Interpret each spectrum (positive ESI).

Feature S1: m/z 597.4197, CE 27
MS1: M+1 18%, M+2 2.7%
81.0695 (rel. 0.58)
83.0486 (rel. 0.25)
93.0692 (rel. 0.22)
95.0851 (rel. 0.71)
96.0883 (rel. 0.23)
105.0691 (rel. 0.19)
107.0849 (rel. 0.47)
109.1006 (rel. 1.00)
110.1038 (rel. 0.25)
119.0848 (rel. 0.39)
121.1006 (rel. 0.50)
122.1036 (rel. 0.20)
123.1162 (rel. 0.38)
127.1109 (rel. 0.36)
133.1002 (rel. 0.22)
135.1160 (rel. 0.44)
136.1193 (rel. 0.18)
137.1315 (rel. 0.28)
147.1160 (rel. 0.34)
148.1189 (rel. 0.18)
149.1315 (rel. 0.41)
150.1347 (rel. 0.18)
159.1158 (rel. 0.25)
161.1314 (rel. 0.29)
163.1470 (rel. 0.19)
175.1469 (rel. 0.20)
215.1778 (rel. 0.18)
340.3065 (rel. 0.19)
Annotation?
Formula candidates: C30H61O11+, score 0.48. Fragments with one fitting formula: 163.1470 C12H19+, 161.1314 C12H17+, 159.1158 C12H15+, 149.1315 C11H17+, 147.1160 C11H15+, 137.1315 C10H17+, 135.1160 C10H15+, 133.1002 C10H13+, 127.1109 C8H15O+, 123.1162 C9H15+, 121.1006 C9H13+, 119.0848 C9H11+, 109.1006 C8H13+, 107.0849 C8H11+, 105.0691 C8H9+, 95.0851 C7H11+, 93.0692 C7H9+, 83.0486 C5H7O+, 81.0695 C6H9+. Retention time: 5.4 min.

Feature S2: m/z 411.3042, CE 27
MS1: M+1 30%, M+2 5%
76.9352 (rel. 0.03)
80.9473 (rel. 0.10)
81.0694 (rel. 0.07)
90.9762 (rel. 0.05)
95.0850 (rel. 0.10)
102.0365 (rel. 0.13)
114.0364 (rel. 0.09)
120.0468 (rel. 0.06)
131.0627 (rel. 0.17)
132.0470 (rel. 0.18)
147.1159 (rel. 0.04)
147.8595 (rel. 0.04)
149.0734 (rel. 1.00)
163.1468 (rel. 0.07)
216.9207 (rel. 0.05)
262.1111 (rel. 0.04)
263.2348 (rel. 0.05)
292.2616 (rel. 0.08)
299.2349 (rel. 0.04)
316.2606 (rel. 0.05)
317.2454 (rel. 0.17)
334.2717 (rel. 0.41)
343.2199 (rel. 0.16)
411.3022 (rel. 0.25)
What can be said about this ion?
Ion C23H43N2O2S+, likely [M+H]+ of C23H42N2O2S; structure open. Likely class: Carboxylic acids and derivatives. (p = 0.88). Retention time: 5.4 min.
Ranked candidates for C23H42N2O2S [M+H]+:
CCCCCC=CCC=CCCCCCCCC(=O)NCCC(=O)NCCS (in silico), p=0.22
something else, p=0.78
Annotated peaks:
81.0694 = C6H9+
95.0850 = C7H11+
102.0365 = C4H8NS+
114.0364 = C5H8NS+
120.0468 = C4H10NOS+
131.0627 = C5H11N2S+
132.0470 = C5H10NOS+
147.1159 = C11H15+
149.0734 = C5H13N2OS+
163.1468 = C12H19+
263.2348 = C18H31O+
292.2616 = C19H34NO+
299.2349 = C21H31O+
316.2606 = C21H34NO+ loss of C2H9NOS
317.2454 = C21H33O2+ loss of C2H10N2S
334.2717 = C21H36NO2+ loss of C2H7NS
411.3022 = C23H43N2O2S+ precursor

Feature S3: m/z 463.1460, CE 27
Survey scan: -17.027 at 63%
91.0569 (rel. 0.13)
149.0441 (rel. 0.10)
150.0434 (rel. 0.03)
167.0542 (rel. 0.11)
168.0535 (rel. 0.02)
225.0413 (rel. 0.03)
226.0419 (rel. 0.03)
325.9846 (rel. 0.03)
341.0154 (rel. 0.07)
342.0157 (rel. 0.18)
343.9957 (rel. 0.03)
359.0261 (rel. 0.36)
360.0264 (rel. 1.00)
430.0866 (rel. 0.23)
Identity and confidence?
Likely siloxane background ion. A better scan would help confirm this. (p = 0.93). Retention time: 5.4 min.

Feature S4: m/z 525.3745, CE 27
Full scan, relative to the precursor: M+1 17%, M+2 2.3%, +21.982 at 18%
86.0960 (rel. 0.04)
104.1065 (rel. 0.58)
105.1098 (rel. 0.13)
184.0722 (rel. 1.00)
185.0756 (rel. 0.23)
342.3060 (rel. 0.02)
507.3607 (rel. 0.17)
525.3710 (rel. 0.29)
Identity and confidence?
Composition C26H55NO7P+; not identified further. Likely class: Glycerophospholipids. The selected precursor is its M+1 isotope peak. (p = 0.98). Retention time: 5.3 min.

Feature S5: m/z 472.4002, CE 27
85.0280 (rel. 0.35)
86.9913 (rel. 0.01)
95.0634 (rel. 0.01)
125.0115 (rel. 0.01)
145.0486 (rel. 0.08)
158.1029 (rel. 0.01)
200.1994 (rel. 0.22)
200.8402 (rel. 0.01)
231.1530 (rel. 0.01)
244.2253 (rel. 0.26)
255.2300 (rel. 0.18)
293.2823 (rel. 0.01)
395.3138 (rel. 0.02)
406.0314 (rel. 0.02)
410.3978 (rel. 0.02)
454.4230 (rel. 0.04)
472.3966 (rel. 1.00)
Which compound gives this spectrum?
A weak lead: CAR 20:0;O, C27H53NO5, [M+H]+. (p = 0.59) The spectrum may be mixed. Retention time: 5.5 min.
Annotated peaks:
85.0280 = C4H5O2+
145.0486 = C6H9O4+
200.1994 = C12H26NO+
244.2253 = C14H30NO2+
255.2300 = C16H31O2+
293.2823 = C20H37O+
395.3138 = C24H43O4+ loss of C3H11NO
410.3978 = C26H52NO2+ loss of CH2O3
472.3966 = C27H54NO5+ precursor

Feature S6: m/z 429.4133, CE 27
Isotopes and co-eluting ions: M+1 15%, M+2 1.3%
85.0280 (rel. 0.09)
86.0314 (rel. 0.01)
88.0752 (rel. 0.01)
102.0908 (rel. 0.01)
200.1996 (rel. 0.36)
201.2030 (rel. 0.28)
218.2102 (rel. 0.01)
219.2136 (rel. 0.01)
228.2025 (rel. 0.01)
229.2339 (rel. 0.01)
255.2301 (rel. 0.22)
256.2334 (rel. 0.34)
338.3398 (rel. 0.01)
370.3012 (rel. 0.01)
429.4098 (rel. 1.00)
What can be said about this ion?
Best ion formula, uncertain: C26H54NO3+. The selected precursor is its M+1 isotope peak. (p = 0.76). Retention time: 5.5 min.

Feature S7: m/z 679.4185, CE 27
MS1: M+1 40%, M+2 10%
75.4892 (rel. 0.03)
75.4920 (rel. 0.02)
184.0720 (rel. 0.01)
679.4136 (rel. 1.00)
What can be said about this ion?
Composition C39H60NaO8+; not identified further. Another ion of the same compound would help confirm this. Retention time: 5.3 min.

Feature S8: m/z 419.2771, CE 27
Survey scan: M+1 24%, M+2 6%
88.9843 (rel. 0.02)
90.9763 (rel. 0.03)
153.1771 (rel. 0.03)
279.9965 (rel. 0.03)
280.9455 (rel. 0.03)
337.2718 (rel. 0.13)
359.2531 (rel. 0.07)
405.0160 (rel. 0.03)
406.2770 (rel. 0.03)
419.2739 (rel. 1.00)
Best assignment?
Best ion formula, uncertain: C23H40NaO5+. A better scan would help confirm this. (p = 0.69). Retention time: 5.5 min.
Annotated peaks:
88.9843 = H2NaO4+
337.2718 = C21H37O3+ loss of C2H3NaO2
359.2531 = C21H36NaO3+ loss of C2H4O2
419.2739 = C23H40NaO5+ precursor

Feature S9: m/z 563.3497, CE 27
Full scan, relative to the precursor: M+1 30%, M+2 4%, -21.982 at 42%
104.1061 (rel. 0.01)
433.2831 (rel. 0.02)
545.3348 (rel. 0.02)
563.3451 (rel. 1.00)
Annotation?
Ion C29H52N2NaO5S+, likely [M+Na]+ of C29H52N2O5S; structure open. Likely class: Fatty Acyls. Another ion of the same compound would help confirm this. (p = 0.89). Retention time: 5.3 min.
Annotated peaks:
104.1061 = C5H14NO+
433.2831 = C23H42N2NaO2S+
545.3348 = C29H50N2NaO4S+ loss of H2O
563.3451 = C29H52N2NaO5S+ precursor

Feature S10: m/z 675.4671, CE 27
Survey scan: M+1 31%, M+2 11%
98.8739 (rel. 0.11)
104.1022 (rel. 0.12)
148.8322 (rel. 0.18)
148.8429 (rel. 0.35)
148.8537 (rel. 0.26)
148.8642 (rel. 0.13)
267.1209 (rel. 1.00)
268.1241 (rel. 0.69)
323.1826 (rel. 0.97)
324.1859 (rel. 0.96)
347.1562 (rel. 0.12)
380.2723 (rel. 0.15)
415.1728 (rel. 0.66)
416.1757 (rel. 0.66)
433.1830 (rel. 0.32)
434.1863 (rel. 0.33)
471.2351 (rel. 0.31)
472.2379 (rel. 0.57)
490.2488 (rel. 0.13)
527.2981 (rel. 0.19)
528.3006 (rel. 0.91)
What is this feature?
Composition C39H64NO8+; not identified further. The selected precursor is its M+1 isotope peak. Retention time: 5.5 min.

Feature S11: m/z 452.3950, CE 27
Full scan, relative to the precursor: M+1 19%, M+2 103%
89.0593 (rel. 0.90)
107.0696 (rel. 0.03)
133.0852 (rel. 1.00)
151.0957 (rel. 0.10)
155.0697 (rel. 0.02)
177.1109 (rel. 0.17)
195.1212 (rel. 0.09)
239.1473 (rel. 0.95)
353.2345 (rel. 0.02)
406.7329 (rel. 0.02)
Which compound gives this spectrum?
[M+NH4]+ of C24H50O6; probably CCCCCCCCCCCCCCOCCOCCOCCOCCOCCO or a near isomer. Likely class: Organooxygen compounds. (p = 0.74). Retention time: 5.4 min.
Ranked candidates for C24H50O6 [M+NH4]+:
CCCCCCCCCCCCCCOCCOCCOCCOCCOCCO, p=0.74
something else, p=0.26
Annotated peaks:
151.0957 = C6H15O4+
195.1212 = C8H19O5+
239.1473 = C10H23O6+

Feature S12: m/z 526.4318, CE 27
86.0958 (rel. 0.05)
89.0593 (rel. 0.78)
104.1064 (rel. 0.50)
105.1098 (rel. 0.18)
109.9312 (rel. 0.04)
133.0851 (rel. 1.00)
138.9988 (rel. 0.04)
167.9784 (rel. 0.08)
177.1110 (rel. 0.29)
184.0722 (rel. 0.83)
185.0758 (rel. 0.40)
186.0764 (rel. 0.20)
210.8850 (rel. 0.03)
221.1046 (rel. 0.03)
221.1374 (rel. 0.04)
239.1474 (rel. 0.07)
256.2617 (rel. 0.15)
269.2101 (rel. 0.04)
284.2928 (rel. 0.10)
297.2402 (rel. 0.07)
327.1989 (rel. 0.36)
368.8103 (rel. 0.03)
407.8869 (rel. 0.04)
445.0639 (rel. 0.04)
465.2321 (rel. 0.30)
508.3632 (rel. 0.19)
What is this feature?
Fragments with one fitting formula: 133.0851 C6H13O3+, 104.1064 C5H14NO+, 89.0593 C4H9O2+. Possible markers: 133.0851 (polyethylene glycol unit), 104.1064 (choline), 89.0593 (polyethylene glycol unit). The spectrum may be mixed. Retention time: 5.5 min.

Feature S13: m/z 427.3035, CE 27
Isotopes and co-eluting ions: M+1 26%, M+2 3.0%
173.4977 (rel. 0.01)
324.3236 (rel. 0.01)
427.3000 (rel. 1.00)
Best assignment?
Composition C22H44NaO6+; not identified further. Another ion of the same compound would help confirm this. Retention time: 5.3 min.

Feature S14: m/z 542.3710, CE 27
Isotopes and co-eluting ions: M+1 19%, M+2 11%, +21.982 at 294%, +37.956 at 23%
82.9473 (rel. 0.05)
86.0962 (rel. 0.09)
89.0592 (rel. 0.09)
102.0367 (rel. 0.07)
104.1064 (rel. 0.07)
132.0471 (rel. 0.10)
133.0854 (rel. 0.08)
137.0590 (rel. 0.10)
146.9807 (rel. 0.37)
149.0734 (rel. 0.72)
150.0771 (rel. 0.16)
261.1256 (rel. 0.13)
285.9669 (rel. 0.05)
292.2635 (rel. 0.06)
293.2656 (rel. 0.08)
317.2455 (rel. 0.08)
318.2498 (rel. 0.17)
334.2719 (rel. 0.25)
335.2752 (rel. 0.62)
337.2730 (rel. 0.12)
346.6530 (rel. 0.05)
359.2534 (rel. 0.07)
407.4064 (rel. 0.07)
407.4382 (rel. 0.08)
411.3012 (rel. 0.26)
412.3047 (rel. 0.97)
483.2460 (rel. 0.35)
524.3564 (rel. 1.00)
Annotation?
Ion C29H53N2O5S+, likely [M+H]+ of C29H52N2O5S; structure open. Likely class: Fatty Acyls. The selected precursor is its M+1 isotope peak. (p = 0.89). Retention time: 5.4 min.

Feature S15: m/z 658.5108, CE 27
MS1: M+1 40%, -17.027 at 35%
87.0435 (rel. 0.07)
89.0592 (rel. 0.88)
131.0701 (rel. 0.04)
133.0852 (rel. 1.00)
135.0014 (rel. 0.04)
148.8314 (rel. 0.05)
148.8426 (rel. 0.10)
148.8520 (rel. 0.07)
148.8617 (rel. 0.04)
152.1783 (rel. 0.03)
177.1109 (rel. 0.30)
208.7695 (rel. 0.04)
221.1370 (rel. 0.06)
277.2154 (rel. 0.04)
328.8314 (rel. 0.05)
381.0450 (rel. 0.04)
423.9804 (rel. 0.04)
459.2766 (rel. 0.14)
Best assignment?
Ion C33H72NO11+, likely [M+NH4]+ of C33H68O11; structure open. Likely class: Organooxygen compounds. (p = 0.77). Retention time: 5.4 min.
Ranked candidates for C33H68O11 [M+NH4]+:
C13-Alcohol-10-ethoxylate, CCCCCCCCCCCCCOCCOCCOCCOCCOCCOCCOCCOCCOCCOCCO, p=0.23
CCCCCCCCCCCC(C)OCCOCCOCCOCCOCCOCCOCCOCCOCCOCCO, p=0.20
CC(C)CCCCCCCCCCOCCOCCOCCOCCOCCOCCOCCOCCOCCOCCO, p=0.05
something else, p=0.52
Annotated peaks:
87.0435 = C4H7O2+
89.0592 = C4H9O2+
133.0852 = C6H13O3+
177.1109 = C8H17O4+
221.1370 = C10H21O5+
459.2766 = C20H43O11+

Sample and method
Organism or sample type: Helicoverpa armigera
Acquired on: Thermo Fusion Tribrid Orbitrap
Time: mid response (12-24 h)
Treatment: artificial diet (control)
Material: whole larvae
Medium: artificial diet
Method: positive mode
Sample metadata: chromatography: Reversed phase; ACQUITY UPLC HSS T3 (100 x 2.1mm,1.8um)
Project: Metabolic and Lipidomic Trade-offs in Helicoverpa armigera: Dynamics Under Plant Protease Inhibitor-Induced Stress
